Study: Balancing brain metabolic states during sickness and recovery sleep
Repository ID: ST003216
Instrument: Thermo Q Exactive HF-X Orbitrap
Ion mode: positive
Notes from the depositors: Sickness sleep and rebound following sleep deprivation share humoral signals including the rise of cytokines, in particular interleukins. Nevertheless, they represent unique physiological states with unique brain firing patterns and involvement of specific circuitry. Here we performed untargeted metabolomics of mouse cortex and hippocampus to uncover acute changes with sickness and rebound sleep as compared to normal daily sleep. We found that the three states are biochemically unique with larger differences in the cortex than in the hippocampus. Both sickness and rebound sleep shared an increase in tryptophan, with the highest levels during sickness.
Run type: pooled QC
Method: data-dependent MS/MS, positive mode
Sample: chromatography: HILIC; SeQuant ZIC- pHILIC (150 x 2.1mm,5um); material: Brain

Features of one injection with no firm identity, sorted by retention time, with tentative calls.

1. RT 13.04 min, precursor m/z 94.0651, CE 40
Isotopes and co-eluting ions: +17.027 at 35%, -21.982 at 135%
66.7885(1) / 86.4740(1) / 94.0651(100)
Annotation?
The ion is C6H8N+. Possibly formed in the source.

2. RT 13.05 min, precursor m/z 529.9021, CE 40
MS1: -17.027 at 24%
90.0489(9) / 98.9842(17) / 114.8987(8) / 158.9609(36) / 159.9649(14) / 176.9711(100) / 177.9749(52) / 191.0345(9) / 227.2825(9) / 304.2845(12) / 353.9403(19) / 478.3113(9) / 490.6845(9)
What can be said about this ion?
Likely inorganic or metal-containing ion.

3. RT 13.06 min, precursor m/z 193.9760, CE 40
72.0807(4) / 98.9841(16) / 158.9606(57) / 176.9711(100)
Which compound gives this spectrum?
Likely inorganic or metal-containing ion. The spectrum may be mixed.

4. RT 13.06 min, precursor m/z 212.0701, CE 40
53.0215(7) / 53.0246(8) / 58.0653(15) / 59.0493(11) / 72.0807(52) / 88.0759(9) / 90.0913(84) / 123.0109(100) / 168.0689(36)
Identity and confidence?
Low-mass fragments fit 90.0913 C4H12NO+, 88.0759 C4H10NO+, 72.0807 C4H10N+, 59.0493 C3H7O+, 58.0653 C3H8N+. Formula: undetermined. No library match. The spectrum may be mixed.

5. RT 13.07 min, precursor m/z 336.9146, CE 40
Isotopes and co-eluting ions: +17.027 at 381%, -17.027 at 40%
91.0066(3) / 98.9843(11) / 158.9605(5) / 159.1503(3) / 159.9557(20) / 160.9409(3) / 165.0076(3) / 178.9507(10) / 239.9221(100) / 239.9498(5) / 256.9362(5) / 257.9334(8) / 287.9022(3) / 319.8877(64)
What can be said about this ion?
Likely inorganic or metal-containing ion.

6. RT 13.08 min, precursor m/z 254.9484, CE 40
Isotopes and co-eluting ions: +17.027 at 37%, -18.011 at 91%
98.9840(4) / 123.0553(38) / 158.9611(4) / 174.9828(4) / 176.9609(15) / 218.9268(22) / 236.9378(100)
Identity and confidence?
Likely inorganic or metal-containing ion.

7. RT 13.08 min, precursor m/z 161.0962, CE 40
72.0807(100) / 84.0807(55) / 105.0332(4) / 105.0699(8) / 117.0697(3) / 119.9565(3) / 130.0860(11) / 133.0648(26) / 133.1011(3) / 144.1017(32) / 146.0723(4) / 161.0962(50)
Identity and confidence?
Low-mass fragments fit 105.0699 C8H9+, 84.0807 C5H10N+. Often a marker: 84.0807 (lysine or pipecolate immonium); isomers are possible. Formula: undetermined. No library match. The spectrum may be mixed.

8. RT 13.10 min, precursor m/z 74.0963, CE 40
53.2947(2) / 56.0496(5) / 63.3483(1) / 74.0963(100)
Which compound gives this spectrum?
The ion is C4H12N+. A better scan would help confirm this.

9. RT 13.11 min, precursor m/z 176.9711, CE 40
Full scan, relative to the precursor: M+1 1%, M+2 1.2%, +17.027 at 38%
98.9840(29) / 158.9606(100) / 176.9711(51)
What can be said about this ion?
[M+H]+ of CH6O6P2; best candidate, uncertain: Medronic acid, O=P(O)(O)CP(=O)(O)O. Class: Organic phosphonic acids and derivatives.
Fragment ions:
- 158.9606 CH5O5P2+ loss of H2O
- 176.9711 CH7O6P2+ precursor
Structure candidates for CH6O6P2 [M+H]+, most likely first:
- Medronic acid, O=P(O)(O)CP(=O)(O)O 51%
- none of these 49%

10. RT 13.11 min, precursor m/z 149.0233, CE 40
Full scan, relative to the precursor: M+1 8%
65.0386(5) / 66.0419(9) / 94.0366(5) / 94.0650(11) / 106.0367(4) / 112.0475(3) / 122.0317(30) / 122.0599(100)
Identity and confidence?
Ion formula probably C8H5O3+. Much of the strong signal is not assigned to this ion.

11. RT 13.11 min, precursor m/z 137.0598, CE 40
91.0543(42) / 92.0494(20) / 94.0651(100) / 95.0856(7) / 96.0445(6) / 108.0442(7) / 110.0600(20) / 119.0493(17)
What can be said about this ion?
Likely formula C8H8O2 ([M+H]+, ion C8H9O2+). The spectrum may be mixed.

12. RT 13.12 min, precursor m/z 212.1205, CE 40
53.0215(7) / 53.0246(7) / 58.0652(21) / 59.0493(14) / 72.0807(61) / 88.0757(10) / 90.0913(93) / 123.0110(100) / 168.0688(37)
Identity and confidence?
Low-mass fragments fit 72.0807 C4H10N+, 58.0652 C3H8N+. Formula: undetermined. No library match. The spectrum may be mixed.

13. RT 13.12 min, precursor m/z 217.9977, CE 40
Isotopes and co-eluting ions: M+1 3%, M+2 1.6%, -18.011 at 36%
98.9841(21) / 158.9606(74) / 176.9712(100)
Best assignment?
Ion formula probably C3H10NO6P2+. Class: Organic phosphonic acids and derivatives.
Fragment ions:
- 158.9606 CH5O5P2+ loss of C2H5NO
- 176.9712 CH7O6P2+ loss of C2H3N

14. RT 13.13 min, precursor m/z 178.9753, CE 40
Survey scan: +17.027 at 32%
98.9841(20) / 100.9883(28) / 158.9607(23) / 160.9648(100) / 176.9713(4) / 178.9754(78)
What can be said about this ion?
Likely inorganic or metal-containing ion.

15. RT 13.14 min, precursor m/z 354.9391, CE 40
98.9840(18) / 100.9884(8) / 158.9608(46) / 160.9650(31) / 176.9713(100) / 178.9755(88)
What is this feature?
Likely inorganic or metal-containing ion.

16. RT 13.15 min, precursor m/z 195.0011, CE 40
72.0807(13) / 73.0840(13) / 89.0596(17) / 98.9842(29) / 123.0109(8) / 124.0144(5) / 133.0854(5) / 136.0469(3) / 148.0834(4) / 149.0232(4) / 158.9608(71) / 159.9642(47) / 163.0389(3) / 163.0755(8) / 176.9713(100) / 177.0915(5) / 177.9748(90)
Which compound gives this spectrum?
The ion is CH10NO6P2+. What was isolated is the M+1 isotope of that ion. The spectrum may be mixed.

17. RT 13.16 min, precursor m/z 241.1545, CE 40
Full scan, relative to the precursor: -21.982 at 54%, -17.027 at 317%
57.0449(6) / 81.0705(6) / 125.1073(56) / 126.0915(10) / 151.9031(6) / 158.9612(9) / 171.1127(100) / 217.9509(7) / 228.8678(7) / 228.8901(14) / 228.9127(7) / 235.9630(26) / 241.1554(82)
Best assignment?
Ion formula probably C12H21N2O3+.
Fragment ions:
- 57.0449 C2H5N2+ loss of C10H16O3
- 81.0705 C6H9+ loss of C6H12N2O3
- 125.1073 C7H13N2+ loss of C5H8O3
- 126.0915 C7H12NO+ loss of C5H9NO2
- 171.1127 C8H15N2O2+ loss of C4H6O
- 241.1554 C12H21N2O3+ precursor

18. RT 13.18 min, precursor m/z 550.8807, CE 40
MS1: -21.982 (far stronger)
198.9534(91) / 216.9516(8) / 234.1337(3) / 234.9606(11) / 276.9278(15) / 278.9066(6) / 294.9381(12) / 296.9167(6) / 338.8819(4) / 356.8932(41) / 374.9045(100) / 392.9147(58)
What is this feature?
Likely inorganic or metal-containing ion.

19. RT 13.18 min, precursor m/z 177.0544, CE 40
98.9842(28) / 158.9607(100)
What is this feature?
Probably not a sample metabolite as such: calcium adduct ion, CaC4H13N2O3+. The spectrum may be mixed.

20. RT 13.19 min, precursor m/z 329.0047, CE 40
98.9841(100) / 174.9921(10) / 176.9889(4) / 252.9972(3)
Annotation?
Ion formula probably C9H19Cl3O4P+. What was isolated is the M+2 isotope of that ion.

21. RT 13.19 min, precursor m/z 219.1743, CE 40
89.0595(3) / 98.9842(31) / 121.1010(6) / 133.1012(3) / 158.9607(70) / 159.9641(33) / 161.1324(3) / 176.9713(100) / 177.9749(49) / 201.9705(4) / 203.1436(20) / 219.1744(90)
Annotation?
Ion formula probably C15H23O+. Much of the strong signal is not assigned to this ion. The spectrum may be mixed.

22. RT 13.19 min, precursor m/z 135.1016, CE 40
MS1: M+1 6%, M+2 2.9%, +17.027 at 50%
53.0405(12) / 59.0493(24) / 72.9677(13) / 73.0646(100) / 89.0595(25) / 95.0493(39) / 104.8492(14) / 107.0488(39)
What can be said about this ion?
[M+H]+ of C6H14O3; a weak lead is 2-(2-Ethoxyethoxy)ethanol, CCOCCOCCO or something close to it. Class: Organooxygen compounds.
Fragment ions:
- 59.0493 C3H7O+ loss of C3H8O2
- 73.0646 C4H9O+ loss of C2H6O2
- 89.0595 C4H9O2+ loss of C2H6O
Structure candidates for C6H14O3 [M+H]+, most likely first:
- 2-(2-Ethoxyethoxy)ethanol, CCOCCOCCO 45%
- none of these 55%
